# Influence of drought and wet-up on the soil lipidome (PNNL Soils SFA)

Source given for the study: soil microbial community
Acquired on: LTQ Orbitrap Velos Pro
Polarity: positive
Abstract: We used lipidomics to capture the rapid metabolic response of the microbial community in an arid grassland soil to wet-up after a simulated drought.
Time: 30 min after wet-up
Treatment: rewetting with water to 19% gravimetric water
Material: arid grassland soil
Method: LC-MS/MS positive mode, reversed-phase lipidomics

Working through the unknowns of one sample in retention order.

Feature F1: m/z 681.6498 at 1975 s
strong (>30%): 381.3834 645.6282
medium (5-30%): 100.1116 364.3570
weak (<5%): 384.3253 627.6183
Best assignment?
[M+H]+ of C42H84N2O4; a weak lead is CCCCCCC(O)CCCCCCCCCCC(=O)NCCCCCCNC(=O)CCCCCCCCCCC(O)CCCCCC or something close to it. Class: Fatty Acyls.
Structure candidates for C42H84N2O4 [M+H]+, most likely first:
  CCCCCCC(O)CCCCCCCCCCC(=O)NCCCCCCNC(=O)CCCCCCCCCCC(O)CCCCCC, p=0.58
  none of these, p=0.42
Fragment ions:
  100.1116 C6H14N+
  364.3570 C24H46NO+
  381.3834 C24H49N2O+
  645.6282 C42H81N2O2+

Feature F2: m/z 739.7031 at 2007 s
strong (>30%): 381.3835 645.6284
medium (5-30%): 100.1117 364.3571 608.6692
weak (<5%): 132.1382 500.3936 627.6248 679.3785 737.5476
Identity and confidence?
Ranked ion formulas (unconfirmed): C49H91N2O2+ (score 0.64, explains 80%). Assuming C49H91N2O2+: fragment formulas: 645.6284 C42H81N2O2+, 608.6692 C41H86NO+, 381.3835 C24H49N2O+, 364.3571 C24H46NO+, 132.1382 C7H18NO+, 100.1117 C6H14N+.

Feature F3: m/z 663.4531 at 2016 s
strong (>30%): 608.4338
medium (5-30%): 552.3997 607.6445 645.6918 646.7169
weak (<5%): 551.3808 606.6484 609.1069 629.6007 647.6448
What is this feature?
Likely Tris(2,4-di-tert-butylphenyl)phosphate, CC(C)(C)c1ccc(OP(=O)(Oc2ccc(C(C)(C)C)cc2C(C)(C)C)Oc2ccc(C(C)(C)C)cc2C(C)(C)C)c(C(C)(C)C)c1 (C42H63O4P, [M+H]+). This scan alone may not settle the call.
Structure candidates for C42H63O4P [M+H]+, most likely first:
  Tris(2,4-di-tert-butylphenyl)phosphate, CC(C)(C)c1ccc(OP(=O)(Oc2ccc(C(C)(C)C)cc2C(C)(C)C)Oc2ccc(C(C)(C)C)cc2C(C)(C)C)c(C(C)(C)C)c1, p=0.77
  none of these, p=0.23
Fragment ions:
  608.4338 C39H61O3P+•

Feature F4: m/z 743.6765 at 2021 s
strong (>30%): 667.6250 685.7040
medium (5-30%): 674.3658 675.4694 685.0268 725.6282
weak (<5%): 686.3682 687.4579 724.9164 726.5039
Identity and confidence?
Ion formula probably C49H88N2NaO+. This scan alone may not settle the call. Much of the strong signal is not assigned to this ion.
